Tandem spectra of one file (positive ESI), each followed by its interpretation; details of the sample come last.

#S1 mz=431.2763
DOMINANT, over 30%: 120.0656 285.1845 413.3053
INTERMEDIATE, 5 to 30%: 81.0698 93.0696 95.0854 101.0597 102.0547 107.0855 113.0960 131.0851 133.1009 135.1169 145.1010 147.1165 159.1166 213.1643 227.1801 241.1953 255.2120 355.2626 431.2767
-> Ion formula C24H40NaO5+; adduct and structure open. Retention time: 4.6 min.

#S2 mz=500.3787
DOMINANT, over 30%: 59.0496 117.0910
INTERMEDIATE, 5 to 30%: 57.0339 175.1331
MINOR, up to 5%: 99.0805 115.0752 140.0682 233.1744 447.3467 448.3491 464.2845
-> Likely PPG (8), CC(O)COC(C)COC(C)COC(C)COC(C)COC(C)COC(C)COC(C)CO (C24H50O9, [M+NH4]+). Retention time: 4.6 min.
Candidates for C24H50O9 [M+NH4]+, with the chance of each: PPG (8), CC(O)COC(C)COC(C)COC(C)COC(C)COC(C)COC(C)COC(C)CO 72% | CC(O)COC(C)COC(C)COC(C)COCC(C)OCC(C)OCC(C)OCC(C)O 6% | other 22%
Annotated peaks: 57.0339: C3H5O+ | 59.0496: C3H7O+ | 117.0910: C6H13O2+ | 175.1331: C9H19O3+ | 233.1744: C12H25O4+

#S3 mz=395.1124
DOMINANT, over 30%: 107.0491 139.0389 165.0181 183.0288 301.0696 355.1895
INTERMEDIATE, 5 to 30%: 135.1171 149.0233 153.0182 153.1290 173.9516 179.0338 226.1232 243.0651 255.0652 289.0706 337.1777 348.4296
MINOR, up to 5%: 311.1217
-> Likely formula C22H18O7 ([M+H]+, ion C22H19O7+). Retention time: 4.6 min.
Candidates for C22H18O7 [M+H]+, with the chance of each: O=C1c2c(O)cc(O)c(Cc3ccccc3O)c2OC(c2ccc(O)cc2)C1O (in silico) 11% | Gericudranin E, O=C1c2c(cc(O)c(Cc3ccc(O)cc3)c2O)OC(c2ccc(O)cc2)C1O 4% | O=C1c2c(cc(O)c(Cc3ccccc3O)c2O)OC(c2ccc(O)cc2)C1O (in silico) 3% | other 82%
Annotated peaks: 107.0491: C7H7O+ | 139.0389: C7H7O3+ | 149.0233: C8H5O3+ | 153.0182: C7H5O4+ | 165.0181: C8H5O4+ | 179.0338: C9H7O4+ | 183.0288: C8H7O5+ | 243.0651: C14H11O4+ (C8H8O3 lost) | 255.0652: C15H11O4+ (C7H8O3 lost) | 289.0706: C15H13O6+ (C7H6O lost) | 301.0696: C16H13O6+ (C6H6O lost)

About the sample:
Organism: Mus musculus
MS platform: Q Exactive
Preparation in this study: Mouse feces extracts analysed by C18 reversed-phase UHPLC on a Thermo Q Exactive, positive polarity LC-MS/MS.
Sample metadata: medium: high-fat diet; genotype: Fpr1 knockout; material: feces
Data set: SEED - Fpr1
Keywords: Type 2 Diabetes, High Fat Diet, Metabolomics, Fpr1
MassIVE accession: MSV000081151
